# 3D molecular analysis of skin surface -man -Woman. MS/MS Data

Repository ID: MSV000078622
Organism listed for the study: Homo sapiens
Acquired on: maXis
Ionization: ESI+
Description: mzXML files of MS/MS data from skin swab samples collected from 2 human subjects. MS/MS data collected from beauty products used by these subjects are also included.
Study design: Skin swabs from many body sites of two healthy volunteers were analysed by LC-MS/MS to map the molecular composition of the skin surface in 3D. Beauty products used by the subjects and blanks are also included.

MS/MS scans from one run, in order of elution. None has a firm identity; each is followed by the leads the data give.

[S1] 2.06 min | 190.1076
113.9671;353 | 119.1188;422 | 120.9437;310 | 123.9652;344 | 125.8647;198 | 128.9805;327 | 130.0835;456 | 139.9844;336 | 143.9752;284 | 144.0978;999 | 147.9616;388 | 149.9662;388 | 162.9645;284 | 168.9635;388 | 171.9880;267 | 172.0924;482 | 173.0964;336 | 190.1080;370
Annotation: Composition C8H16NO4+; not identified further. This scan alone may not settle the call. Some main peaks are unassigned, so the spectrum may be mixed.

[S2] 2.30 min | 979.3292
127.0350;160 = C4H8NaO3+ | 201.1150;149 | 319.6855;149 | 324.6720;153 | 382.2650;179 | 441.9643;156 | 496.2106;160 | 501.1604;999 | 502.1590;374 | 503.1578;236 | 513.2350;145 | 623.2582;153 | 654.0750;183 | 691.2957;141 | 712.7447;149 | 739.2158;168 | 767.8118;145 | 804.9086;149
Annotation: Ion formula probably C40H60NaO26+. This ion alone may not settle the call. (p = 0.62)

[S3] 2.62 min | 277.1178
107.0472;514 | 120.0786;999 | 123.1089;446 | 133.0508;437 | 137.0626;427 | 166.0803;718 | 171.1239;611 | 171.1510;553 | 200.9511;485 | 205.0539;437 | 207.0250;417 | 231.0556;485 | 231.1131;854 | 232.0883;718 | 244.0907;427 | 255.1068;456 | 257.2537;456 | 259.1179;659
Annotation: Ion formula probably C14H17N2O4+. Some main peaks are unassigned, so the spectrum may be mixed.

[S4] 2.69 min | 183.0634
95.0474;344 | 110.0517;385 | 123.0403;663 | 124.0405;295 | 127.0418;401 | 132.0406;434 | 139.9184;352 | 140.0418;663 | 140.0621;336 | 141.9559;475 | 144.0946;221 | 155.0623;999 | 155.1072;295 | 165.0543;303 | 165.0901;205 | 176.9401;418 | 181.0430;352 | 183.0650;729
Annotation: Ion formula probably C9H11O4+. This scan alone may not settle the call. Some main peaks are unassigned, so the spectrum may be mixed.

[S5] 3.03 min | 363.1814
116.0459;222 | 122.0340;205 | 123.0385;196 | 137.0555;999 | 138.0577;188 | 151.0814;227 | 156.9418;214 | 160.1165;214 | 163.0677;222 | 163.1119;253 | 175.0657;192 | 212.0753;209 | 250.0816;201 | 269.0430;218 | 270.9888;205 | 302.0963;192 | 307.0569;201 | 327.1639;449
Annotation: Ion formula probably C20H27O6+. Some main peaks are unassigned, so the spectrum may be mixed.

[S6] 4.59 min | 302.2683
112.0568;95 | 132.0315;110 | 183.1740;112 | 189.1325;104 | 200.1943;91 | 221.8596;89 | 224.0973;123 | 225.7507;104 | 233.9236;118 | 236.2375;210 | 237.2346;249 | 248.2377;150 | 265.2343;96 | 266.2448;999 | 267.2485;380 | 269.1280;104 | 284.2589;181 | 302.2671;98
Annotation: Ion formula probably C17H36NO3+. This scan alone may not settle the call.

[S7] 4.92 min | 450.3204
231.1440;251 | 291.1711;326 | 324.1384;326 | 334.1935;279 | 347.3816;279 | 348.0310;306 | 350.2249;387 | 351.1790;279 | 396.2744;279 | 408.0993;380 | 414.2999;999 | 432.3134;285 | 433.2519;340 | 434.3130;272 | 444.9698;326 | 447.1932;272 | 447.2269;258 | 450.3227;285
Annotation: Ion formula probably C26H44NO5+. Some main peaks are unassigned, so the spectrum may be mixed.

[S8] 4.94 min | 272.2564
101.1133;73 | 109.0935;70 | 137.1708;68 | 158.9526;57 | 159.8647;60 | 160.9864;71 | 175.9726;70 | 183.1727;68 = C12H23O+ (loss of C4H11NO) | 215.1730;67 | 224.2326;171 | 225.2247;65 | 226.0438;58 | 252.0934;91 | 254.1895;101 | 254.2459;999 = C16H32NO+ (loss of H2O) | 255.2509;122 | 257.1775;58 | 270.1409;60
Annotation: Ion formula probably C16H34NO2+. This scan alone may not settle the call. (p = 0.82)

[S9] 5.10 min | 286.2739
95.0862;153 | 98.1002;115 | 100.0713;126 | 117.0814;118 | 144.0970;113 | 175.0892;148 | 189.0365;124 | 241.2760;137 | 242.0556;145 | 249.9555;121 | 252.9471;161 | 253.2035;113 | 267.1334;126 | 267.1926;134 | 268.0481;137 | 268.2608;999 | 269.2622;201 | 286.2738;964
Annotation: Ion formula probably C17H36NO2+. This scan alone may not settle the call.

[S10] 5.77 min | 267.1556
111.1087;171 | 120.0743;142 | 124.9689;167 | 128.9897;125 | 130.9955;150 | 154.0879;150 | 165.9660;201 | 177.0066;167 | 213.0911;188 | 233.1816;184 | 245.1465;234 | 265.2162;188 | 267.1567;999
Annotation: Ion formula probably C13H24NaO4+. This ion alone may not settle the call. Some main peaks are unassigned, so the spectrum may be mixed.

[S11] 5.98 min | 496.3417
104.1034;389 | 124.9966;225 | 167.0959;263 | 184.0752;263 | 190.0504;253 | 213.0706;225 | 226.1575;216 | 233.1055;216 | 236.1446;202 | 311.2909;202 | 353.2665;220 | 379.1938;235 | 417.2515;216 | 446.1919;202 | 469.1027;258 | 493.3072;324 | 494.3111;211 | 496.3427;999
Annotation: Ion formula probably C24H51NO7P+. This scan alone may not settle the call. Some main peaks are unassigned, so the spectrum may be mixed.

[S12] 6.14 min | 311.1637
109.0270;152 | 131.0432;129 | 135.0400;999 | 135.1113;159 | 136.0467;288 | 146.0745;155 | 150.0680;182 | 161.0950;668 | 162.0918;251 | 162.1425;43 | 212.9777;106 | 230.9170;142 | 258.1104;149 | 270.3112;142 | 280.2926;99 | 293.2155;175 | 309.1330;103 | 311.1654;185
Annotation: Composition C20H23O3+; not identified further. Some main peaks are unassigned, so the spectrum may be mixed.

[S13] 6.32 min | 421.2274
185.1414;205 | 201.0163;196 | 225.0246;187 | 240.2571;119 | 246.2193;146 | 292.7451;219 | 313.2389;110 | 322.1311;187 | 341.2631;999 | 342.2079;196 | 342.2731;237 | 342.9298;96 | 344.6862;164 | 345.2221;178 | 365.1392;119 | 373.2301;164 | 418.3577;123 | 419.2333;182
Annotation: Ion formula probably C18H38NaO7S+. This scan alone may not settle the call.

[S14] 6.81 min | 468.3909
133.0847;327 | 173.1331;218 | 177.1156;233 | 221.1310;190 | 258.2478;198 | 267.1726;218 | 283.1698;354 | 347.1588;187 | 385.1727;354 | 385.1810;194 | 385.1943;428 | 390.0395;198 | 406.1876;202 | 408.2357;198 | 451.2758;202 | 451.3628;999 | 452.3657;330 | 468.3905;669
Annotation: Ion formula probably C24H54NO7+. Some main peaks are unassigned, so the spectrum may be mixed.

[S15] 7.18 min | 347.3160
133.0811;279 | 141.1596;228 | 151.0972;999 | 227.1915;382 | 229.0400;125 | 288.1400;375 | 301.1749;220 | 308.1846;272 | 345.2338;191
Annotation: Ion formula probably C20H43O4+. Some main peaks are unassigned, so the spectrum may be mixed.

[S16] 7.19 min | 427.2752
103.0457;68 | 103.8635;61 | 103.9041;55 | 151.0937;360 | 197.2172;72 | 230.0621;62 | 230.8930;60 | 239.2068;60 | 285.2724;135 | 286.3456;64 | 311.2907;65 | 335.0018;74 | 347.1815;58 | 347.3125;999 = C20H43O4+ (loss of SO3) | 348.3174;223 | 349.3148;68 | 382.1996;55 | 425.3453;57
Annotation: Tentatively 2-[2-(2-tetradecoxyethoxy)ethoxy]ethyl hydrogen sulfate, CCCCCCCCCCCCCCOCCOCCOCCOS(=O)(=O)O or a related isomer (C20H42O7S, [M+H]+). This ion alone may not settle the call. (p = 0.52)

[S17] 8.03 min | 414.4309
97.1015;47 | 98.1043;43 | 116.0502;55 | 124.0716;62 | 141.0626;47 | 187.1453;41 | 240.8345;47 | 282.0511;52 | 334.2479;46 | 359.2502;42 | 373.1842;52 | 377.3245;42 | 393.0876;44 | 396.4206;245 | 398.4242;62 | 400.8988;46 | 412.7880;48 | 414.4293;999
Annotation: Ion formula probably C26H56NO2+.

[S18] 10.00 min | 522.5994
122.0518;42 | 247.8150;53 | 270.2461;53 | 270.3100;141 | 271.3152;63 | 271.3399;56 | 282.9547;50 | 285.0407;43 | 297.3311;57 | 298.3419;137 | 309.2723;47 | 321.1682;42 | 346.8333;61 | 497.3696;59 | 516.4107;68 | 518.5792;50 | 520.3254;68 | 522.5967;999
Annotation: Ion formula probably C36H76N+. This scan alone may not settle the call.
